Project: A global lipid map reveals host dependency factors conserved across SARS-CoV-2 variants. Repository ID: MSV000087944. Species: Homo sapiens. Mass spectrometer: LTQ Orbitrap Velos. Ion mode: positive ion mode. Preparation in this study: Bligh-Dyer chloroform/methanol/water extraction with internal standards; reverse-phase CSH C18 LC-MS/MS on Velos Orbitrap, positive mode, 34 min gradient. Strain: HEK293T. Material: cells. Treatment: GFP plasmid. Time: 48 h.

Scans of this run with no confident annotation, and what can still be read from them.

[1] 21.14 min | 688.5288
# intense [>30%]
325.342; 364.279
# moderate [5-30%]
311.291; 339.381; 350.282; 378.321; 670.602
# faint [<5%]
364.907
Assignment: Tentative composition C38H75NO7P+.

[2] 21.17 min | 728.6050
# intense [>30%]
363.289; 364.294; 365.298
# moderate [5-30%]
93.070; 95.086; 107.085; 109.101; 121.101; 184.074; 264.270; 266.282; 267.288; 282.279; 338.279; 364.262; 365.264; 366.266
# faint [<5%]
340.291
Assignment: Tentative composition C42H82NO8+.

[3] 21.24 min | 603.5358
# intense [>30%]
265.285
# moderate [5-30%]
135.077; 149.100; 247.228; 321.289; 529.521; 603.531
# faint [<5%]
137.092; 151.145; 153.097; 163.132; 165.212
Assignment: Tentative composition C39H71O4+. Some main peaks are unassigned, so the spectrum may be mixed.

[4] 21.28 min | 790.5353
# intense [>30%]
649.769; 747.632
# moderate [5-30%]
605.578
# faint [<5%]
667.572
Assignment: Tentative composition C43H78NNaO8P+. This scan alone may not settle the call. Some main peaks are unassigned, so the spectrum may be mixed.

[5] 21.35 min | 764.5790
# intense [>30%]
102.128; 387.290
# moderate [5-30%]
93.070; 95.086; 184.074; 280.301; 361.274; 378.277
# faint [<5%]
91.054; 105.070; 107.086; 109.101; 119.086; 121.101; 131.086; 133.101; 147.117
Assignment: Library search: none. No formula scored well. Low-mass fragments fit 102.128 C6H16N+, 95.086 C7H11+, 93.070 C7H9+.

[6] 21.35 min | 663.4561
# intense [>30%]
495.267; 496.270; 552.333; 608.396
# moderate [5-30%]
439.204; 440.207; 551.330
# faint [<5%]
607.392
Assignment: [M+H]+ of C42H63O4P, probably Tris(2,4-di-tert-butylphenyl)phosphate, CC(C)(C)c1ccc(OP(=O)(Oc2ccc(C(C)(C)C)cc2C(C)(C)C)Oc2ccc(C(C)(C)C)cc2C(C)(C)C)c(C(C)(C)C)c1.

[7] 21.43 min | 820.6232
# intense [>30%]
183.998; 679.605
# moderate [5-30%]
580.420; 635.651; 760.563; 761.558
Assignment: Tentative composition C48H87NO7P+. This scan alone may not settle the call. Some main peaks are unassigned, so the spectrum may be mixed.

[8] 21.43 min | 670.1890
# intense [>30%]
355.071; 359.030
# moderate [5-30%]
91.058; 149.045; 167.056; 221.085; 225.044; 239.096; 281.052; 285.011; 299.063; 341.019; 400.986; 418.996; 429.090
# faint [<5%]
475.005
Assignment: Likely siloxane background ion.
